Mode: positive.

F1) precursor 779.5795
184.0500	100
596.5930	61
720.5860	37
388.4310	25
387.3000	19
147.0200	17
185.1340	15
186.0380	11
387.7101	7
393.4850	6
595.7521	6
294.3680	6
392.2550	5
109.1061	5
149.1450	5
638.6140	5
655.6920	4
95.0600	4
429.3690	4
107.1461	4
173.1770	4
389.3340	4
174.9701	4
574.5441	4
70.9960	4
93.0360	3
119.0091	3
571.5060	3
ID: Ion formula probably C42H84O10P+. Eluted at 29.4 min.

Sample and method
Sample origin: Homo sapiens
Acquired on: Orbitrap Eclipse
Preparation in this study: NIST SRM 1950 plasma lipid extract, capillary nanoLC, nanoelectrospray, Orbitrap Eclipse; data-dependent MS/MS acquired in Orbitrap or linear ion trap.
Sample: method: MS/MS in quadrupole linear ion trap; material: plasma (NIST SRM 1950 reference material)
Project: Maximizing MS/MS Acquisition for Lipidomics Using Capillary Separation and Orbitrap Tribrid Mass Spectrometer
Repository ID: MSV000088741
